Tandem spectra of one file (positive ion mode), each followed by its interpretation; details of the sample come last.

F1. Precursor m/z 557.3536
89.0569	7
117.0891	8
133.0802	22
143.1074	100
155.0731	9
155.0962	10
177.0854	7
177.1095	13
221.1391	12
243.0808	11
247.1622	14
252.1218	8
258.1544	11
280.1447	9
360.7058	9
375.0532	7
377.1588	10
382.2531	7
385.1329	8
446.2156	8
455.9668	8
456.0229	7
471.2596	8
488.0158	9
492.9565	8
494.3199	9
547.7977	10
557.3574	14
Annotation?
The ion is C26H53O12+. A better scan would help confirm this. tR 4.3 min.

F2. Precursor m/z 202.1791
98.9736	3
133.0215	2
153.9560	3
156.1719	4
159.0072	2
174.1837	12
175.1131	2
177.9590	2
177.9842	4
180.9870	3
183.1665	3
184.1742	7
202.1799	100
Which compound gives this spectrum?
Best ion formula, uncertain: C11H24NO2+. tR 4.3 min.

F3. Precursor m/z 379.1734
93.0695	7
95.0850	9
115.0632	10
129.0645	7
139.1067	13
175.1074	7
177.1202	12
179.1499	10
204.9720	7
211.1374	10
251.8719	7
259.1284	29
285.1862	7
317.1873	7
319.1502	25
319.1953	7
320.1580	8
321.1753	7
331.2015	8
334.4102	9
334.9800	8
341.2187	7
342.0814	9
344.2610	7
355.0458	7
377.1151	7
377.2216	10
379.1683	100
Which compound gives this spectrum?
Mass differences fit C2H4O2 to 319.1502. By mass alone: 95.0850 C7H11+, 93.0695 C7H9+. No confident formula. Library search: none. tR 4.5 min.

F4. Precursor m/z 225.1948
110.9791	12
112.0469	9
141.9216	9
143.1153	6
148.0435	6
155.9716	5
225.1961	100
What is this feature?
Best ion formula, uncertain: C13H25N2O+. A better scan would help confirm this. tR 4.5 min.

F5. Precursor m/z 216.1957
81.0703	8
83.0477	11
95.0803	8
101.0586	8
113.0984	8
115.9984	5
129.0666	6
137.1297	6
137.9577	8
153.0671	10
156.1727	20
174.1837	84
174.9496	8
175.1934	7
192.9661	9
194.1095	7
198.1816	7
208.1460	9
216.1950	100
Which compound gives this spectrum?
The ion is C12H26NO2+. A better scan would help confirm this. tR 4.5 min.

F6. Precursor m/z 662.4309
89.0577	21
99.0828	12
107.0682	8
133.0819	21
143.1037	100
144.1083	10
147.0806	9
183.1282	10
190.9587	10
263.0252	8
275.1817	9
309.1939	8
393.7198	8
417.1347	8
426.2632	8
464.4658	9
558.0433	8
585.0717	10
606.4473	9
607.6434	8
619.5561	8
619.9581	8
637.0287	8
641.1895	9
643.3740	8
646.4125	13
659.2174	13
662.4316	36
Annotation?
The ion is C30H64NO14+. A better scan would help confirm this. Much of the strong signal is not assigned to this ion. tR 4.4 min.

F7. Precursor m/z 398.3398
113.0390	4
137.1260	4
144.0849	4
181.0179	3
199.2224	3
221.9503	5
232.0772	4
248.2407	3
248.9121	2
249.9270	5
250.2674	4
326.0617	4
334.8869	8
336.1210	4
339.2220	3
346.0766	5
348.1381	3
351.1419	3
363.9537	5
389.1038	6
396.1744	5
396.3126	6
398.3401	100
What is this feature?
Best ion formula, uncertain: C27H44NO+. A better scan would help confirm this. tR 4.6 min.

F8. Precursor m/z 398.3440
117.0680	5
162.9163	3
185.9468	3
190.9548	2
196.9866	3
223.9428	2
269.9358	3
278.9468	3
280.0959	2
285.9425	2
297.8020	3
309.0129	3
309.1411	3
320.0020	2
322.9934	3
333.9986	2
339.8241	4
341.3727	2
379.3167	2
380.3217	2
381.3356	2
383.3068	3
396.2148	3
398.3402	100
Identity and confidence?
Best ion formula, uncertain: C27H44NO+. A better scan would help confirm this. tR 4.5 min.

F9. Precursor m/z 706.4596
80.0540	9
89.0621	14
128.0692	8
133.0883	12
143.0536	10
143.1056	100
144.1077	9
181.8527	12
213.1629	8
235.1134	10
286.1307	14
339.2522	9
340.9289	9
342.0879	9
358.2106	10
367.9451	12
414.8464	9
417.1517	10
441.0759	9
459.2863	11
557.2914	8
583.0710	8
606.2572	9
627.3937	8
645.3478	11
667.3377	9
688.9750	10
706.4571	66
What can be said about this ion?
Best ion formula, uncertain: C32H68NO15+. A better scan would help confirm this. tR 4.4 min.
Fragment ions: 133.0883: C9H11N+•; 143.1056: C8H15O2+; 213.1629: C16H21+; 339.2522: C20H35O4+; 627.3937: C30H59O13+ (C2H9NO2 lost); 706.4571: precursor

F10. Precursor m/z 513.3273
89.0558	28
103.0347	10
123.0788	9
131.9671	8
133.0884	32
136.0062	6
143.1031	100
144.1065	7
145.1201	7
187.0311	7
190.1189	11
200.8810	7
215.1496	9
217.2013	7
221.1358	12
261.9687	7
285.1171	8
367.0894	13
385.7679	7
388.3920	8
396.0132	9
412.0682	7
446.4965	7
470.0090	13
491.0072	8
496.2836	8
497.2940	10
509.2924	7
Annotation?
Best ion formula, uncertain: C24H49O11+. Much of the strong signal is not assigned to this ion. tR 4.3 min.

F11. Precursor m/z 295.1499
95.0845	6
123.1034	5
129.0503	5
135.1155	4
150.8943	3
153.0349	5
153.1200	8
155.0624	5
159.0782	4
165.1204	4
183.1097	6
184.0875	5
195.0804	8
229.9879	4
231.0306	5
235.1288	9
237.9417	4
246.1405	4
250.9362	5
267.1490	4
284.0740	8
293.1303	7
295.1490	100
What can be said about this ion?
Best ion formula, uncertain: C14H24NaO5+. A better scan would help confirm this. tR 4.3 min.

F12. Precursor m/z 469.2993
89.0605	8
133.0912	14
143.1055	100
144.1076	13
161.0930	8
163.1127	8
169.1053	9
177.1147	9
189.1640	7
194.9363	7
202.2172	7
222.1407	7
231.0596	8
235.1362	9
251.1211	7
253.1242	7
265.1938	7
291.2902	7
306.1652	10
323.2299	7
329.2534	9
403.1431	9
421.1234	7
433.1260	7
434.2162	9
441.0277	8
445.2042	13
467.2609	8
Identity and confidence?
The ion is C22H45O10+. A better scan would help confirm this. tR 4.3 min.
Fragment ions: 89.0605: C4H9O2+; 143.1055: C8H15O2+; 189.1640: C14H21+

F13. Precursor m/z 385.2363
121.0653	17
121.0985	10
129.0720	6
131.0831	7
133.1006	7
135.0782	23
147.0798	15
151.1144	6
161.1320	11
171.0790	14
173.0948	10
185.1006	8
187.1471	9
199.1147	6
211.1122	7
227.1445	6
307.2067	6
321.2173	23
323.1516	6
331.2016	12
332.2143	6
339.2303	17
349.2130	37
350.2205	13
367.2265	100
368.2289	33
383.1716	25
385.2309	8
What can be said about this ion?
The ion is C24H33O4+. A better scan would help confirm this. tR 4.6 min.
Fragment ions: 121.0653: C8H9O+; 133.1006: C10H13+; 147.0798: C10H11O+; 161.1320: C12H17+; 171.0790: C12H11O+; 173.0948: C12H13O+; 187.1471: C14H19+; 211.1122: C15H15O+; 307.2067: C22H27O+ (C2H6O3 lost); 339.2303: C23H31O2+ (CH2O2 lost); 367.2265: C24H31O3+ (H2O lost)

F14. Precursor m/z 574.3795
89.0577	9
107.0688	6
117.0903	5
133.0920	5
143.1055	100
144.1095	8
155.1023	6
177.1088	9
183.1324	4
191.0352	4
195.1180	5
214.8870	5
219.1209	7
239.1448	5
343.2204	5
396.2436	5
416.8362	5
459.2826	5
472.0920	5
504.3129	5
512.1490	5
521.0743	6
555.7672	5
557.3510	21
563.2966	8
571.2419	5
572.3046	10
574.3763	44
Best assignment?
Best ion formula, uncertain: C26H56NO12+. tR 4.3 min.
Fragment ions: 117.0903: C6H13O2+; 143.1055: C8H15O2+; 219.1209: C10H19O5+; 504.3129: C25H46NO9+ (CH10O3 lost); 557.3510: C26H53O12+ (NH3 lost); 574.3763: precursor

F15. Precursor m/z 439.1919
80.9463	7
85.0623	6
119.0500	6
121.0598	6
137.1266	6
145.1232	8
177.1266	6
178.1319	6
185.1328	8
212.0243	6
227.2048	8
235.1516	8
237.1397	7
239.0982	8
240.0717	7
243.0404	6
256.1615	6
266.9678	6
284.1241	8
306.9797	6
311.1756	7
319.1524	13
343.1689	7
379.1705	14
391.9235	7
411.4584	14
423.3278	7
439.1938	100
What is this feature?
The ion is C20H32NaO9+. A better scan would help confirm this. tR 4.6 min.

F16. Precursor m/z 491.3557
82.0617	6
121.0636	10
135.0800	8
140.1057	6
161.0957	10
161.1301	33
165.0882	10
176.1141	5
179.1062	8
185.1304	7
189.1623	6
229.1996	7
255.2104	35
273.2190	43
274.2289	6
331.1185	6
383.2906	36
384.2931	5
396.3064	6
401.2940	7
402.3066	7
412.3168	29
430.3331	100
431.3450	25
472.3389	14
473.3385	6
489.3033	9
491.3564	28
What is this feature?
Best ion formula, uncertain: C29H48NO5+. The selected precursor is its M+1 isotope peak. tR 4.2 min.

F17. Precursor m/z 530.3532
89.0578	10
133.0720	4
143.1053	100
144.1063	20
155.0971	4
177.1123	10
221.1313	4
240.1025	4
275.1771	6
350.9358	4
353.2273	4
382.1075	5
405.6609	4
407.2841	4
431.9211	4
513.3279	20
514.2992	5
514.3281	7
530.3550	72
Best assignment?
The ion is C24H52NO11+. A better scan would help confirm this. tR 4.3 min.

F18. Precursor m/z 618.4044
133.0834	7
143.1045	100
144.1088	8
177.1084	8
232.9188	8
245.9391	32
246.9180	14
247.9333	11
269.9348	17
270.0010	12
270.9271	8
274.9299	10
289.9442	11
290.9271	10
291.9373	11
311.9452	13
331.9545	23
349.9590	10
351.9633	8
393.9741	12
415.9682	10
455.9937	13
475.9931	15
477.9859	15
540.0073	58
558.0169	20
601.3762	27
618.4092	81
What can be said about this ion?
The ion is C28H60NO13+. A better scan would help confirm this. Much of the strong signal is not assigned to this ion. tR 4.4 min.

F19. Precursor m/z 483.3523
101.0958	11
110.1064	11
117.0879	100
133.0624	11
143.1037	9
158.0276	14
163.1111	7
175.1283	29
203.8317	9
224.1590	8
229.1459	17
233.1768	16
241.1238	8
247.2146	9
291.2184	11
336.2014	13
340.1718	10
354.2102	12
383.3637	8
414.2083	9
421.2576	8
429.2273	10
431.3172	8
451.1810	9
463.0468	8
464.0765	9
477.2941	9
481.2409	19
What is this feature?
The ion is C24H51O9+. Much of the strong signal is not assigned to this ion. tR 4.4 min.

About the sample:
Organism or sample type: Homo sapiens
Mass spectrometer: maXis
Study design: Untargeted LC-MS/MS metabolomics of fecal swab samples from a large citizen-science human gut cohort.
Clinical group: healthy
Extract: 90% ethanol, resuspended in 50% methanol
Material: feces
Project: AmericanGut3K dataset
Tags: Fecal
Accession: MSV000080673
